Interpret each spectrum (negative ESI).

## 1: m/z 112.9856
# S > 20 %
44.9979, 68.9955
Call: [M-H]- of C2HF3O2, probably Trifluoroacetic acid, O=C(O)C(F)(F)F. Class: Carboxylic acids and derivatives. tR 18.1 min. Collision energy 20.
Possible structures for C2HF3O2 [M-H]- (probability): Trifluoroacetic acid, O=C(O)C(F)(F)F: 0.81; something else: 0.19
Peak formulas, by exact mass: m/z 68.9955 CF3- (loss of CO2)

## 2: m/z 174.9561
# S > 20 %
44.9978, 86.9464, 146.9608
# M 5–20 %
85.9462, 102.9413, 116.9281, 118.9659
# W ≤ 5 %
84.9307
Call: Likely inorganic or metal-containing ion. tR 18.1 min. Collision energy 20.

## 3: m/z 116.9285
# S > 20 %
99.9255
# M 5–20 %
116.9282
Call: Likely inorganic or metal-containing ion. A better scan would help confirm this. tR 18.1 min. Collision energy 45.

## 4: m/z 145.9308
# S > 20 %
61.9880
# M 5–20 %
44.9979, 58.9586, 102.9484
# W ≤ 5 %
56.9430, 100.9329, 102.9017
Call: Likely inorganic or metal-containing ion. A better scan would help confirm this. tR 18.1 min. Collision energy 20.

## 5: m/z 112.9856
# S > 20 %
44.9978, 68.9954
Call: [M-H]- of C2HF3O2, probably Trifluoroacetic acid, O=C(O)C(F)(F)F. Class: Carboxylic acids and derivatives. tR 18.1 min. Collision energy 20.
Possible structures for C2HF3O2 [M-H]- (probability): Trifluoroacetic acid, O=C(O)C(F)(F)F: 0.81; something else: 0.19
Peak formulas, by exact mass: m/z 68.9954 CF3- (loss of CO2)

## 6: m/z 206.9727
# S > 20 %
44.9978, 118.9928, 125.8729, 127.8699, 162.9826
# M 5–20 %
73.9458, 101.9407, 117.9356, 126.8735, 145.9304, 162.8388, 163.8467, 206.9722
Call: Likely inorganic or metal-containing ion. tR 18.2 min. Collision energy 20.

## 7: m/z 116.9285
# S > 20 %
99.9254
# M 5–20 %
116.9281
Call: Likely inorganic or metal-containing ion. A better scan would help confirm this. tR 18.2 min. Collision energy 45.

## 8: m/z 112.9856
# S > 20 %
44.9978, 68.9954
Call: [M-H]- of C2HF3O2, probably Trifluoroacetic acid, O=C(O)C(F)(F)F. Class: Carboxylic acids and derivatives. tR 18.2 min. Collision energy 20.
Possible structures for C2HF3O2 [M-H]- (probability): Trifluoroacetic acid, O=C(O)C(F)(F)F: 0.81; something else: 0.19
Peak formulas, by exact mass: m/z 68.9954 CF3- (loss of CO2)

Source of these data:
Source: Homo sapiens
MS platform: Thermo Orbitrap Fusion Lumos Tribrid
Study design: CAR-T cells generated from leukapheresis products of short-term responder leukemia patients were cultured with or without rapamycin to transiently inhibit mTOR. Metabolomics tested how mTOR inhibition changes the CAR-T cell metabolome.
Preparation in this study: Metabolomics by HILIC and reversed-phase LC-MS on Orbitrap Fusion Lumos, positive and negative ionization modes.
Treatment: rapamycin (mTOR inhibitor)
Material: CAR-T cells
Health: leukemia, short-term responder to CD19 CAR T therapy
Method: reversed-phase negative mode
Study: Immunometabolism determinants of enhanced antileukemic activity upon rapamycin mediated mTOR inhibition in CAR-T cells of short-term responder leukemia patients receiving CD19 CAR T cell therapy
